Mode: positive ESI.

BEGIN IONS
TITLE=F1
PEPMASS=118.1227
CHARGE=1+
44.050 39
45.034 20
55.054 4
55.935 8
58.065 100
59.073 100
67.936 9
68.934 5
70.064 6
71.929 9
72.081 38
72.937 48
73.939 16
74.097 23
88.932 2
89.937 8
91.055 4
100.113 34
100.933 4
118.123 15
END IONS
Mass differences fit H2O to 100.113, C2H6O to 72.081. [M+H]+ of C6H15NO, probably N,N-Diethylethanolamine, CCN(CC)CCO. Likely class: Organonitrogen compounds. Confidence 0.83.
Ranked candidates for C6H15NO [M+H]+: N,N-Diethylethanolamine, CCN(CC)CCO, p=0.83; other, p=0.17

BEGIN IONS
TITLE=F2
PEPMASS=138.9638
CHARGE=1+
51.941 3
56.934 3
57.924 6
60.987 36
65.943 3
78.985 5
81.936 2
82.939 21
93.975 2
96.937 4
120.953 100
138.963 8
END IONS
Reads as inorganic or metal-containing ion. Confidence 0.80.

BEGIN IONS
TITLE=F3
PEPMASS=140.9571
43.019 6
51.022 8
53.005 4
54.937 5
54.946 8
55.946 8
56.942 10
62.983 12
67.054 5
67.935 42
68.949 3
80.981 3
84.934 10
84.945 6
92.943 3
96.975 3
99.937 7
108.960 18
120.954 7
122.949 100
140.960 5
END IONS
Reads as inorganic or metal-containing ion. Confidence 0.80.

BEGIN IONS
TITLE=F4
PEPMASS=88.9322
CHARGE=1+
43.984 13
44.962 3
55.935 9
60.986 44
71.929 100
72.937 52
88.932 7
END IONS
Reads as inorganic or metal-containing ion. Confidence 0.80.

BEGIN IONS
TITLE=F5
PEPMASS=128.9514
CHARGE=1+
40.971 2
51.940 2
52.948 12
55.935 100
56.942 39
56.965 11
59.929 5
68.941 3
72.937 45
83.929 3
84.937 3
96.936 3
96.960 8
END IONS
Reads as inorganic or metal-containing ion. Confidence 0.80.

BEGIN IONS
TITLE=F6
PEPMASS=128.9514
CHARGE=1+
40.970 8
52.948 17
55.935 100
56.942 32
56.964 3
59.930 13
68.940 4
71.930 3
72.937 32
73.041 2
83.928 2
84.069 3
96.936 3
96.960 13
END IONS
Reads as inorganic or metal-containing ion. Confidence 0.80.

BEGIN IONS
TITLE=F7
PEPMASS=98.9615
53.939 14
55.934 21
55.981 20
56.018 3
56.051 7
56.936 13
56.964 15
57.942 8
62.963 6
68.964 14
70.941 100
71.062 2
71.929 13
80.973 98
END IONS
Reads as inorganic or metal-containing ion. Confidence 0.80.

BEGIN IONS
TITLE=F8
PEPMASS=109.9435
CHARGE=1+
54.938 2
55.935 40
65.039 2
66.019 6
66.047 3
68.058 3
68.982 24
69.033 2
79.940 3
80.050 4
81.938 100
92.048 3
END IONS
Reads as inorganic or metal-containing ion. Confidence 0.80.

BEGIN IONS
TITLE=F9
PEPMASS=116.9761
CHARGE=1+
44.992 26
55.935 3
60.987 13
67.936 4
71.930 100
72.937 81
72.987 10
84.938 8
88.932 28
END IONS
Reads as inorganic or metal-containing ion. Confidence 0.80.

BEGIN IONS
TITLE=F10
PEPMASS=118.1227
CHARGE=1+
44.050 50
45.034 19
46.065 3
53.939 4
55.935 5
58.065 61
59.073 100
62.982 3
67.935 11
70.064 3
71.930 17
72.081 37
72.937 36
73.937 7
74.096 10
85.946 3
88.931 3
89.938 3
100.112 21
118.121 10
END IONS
Mass differences fit H2O to 100.112, C2H6O to 72.081. [M+H]+ of C6H15NO, probably N,N-Diethylethanolamine, CCN(CC)CCO. Confidence 0.83.
Ranked candidates for C6H15NO [M+H]+: N,N-Diethylethanolamine, CCN(CC)CCO, p=0.83; other, p=0.17

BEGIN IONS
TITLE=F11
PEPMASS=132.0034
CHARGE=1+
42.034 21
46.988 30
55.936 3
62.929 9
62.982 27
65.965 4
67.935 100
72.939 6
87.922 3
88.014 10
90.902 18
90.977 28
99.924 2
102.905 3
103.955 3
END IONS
Reads as inorganic or metal-containing ion. Confidence 0.80.

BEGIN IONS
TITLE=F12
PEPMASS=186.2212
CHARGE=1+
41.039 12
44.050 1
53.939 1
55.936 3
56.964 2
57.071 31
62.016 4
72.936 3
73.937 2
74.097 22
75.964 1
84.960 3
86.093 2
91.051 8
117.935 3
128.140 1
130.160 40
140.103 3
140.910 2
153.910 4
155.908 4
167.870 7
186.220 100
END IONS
Tentative composition C12H28N+. The call may need more than this one scan. Confidence 0.84.

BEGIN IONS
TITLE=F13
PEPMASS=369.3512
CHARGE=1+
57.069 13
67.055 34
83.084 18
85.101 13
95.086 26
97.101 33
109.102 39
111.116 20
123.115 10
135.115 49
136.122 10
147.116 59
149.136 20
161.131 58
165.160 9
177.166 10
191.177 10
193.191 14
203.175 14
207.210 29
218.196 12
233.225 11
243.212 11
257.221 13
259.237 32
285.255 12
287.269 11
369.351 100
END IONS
The ion is C27H45+.

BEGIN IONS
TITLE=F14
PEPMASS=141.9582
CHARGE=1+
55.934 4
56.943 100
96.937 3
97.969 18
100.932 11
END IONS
Reads as inorganic or metal-containing ion. Confidence 0.80.

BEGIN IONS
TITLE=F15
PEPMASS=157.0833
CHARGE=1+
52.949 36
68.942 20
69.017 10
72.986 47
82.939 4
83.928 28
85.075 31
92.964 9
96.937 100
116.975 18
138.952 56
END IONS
Reads as inorganic or metal-containing ion. Confidence 0.80.

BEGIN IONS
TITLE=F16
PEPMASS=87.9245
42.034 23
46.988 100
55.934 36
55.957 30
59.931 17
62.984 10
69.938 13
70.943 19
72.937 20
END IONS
Reads as inorganic or metal-containing ion. Confidence 0.80.

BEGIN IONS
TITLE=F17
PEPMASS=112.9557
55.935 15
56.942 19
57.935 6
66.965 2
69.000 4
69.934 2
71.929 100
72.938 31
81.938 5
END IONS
Reads as inorganic or metal-containing ion. Confidence 0.80.

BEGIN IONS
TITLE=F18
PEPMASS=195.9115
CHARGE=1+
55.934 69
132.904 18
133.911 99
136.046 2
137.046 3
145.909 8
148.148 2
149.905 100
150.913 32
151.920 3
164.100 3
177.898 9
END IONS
Reads as inorganic or metal-containing ion. Confidence 0.80.

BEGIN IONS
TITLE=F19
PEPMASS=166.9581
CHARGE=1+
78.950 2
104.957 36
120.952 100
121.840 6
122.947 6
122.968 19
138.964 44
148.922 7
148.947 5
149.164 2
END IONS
Reads as inorganic or metal-containing ion. Confidence 0.80.

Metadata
Sample origin: Homo sapiens
Instrument: 6545 Q-TOF LC/MS
Project: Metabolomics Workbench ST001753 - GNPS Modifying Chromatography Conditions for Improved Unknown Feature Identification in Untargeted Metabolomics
Keywords: GNPS
MassIVE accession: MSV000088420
